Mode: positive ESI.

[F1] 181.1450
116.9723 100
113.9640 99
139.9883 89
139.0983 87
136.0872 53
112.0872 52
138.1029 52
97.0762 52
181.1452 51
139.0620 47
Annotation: Ion formula C9H17N4+; adduct and structure open. This scan alone may not settle the call. Confidence 0.96. Observed at 8.1 min.
Peak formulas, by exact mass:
  181.1452 C9H17N4+ (precursor)
  139.0983 C6H11N4+ (C3H6 lost)
  138.1029 C7H12N3+ (C2H5N lost)
  136.0872 C7H10N3+ (C2H7N lost)
  112.0872 C5H10N3+ (C4H7N lost)
  97.0762 C5H9N2+ (C4H8N2 lost)

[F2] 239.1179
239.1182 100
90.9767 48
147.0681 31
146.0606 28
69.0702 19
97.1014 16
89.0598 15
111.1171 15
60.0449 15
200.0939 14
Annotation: Ion formula probably C15H15N2O+. This scan alone may not settle the call. Observed at 8.1 min.

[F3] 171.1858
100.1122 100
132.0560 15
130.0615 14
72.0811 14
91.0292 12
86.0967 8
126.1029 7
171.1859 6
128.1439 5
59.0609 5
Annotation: Likely formula C10H22N2 ([M+H]+, ion C10H23N2+). Confidence 0.79. Observed at 8.2 min.
Peak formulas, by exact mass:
  171.1859 C10H23N2+ (precursor)
  128.1439 C8H18N+ (C2H5N lost)
  100.1122 C6H14N+ (C4H9N lost)
  86.0967 C5H12N+ (C5H11N lost)
  72.0811 C4H10N+ (C6H13N lost)
  59.0609 C2H7N2+

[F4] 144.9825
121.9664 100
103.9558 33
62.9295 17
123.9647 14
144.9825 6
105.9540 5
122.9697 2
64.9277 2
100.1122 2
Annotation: Likely inorganic or metal-containing ion. Confidence 0.80. Observed at 8.2 min.

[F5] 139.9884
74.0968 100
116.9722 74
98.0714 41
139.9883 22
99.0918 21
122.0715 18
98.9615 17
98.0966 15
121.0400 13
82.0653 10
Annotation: Likely inorganic or metal-containing ion. This scan alone may not settle the call. Confidence 0.78. Observed at 8.3 min.

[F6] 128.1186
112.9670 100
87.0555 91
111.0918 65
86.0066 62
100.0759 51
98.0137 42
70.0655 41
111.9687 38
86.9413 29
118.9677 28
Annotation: Ion formula probably C6H14N3+. Much of the strong signal is not assigned to this ion. Observed at 8.3 min.

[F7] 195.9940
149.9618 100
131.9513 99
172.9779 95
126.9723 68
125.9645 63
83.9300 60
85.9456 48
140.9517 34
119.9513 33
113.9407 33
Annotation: Likely inorganic or metal-containing ion. Confidence 0.80. Observed at 8.3 min.

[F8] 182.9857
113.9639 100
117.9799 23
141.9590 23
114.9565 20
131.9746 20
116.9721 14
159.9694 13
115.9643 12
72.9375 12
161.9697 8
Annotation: Likely inorganic or metal-containing ion. Confidence 0.80. Observed at 8.3 min.

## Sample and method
Organism: Homo sapiens
Instrument: Q Exactive
Study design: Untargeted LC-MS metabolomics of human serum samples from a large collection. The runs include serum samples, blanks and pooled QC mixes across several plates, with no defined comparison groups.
Material: serum
Study: U19 T1000 Serum Untargeted Metabolomics
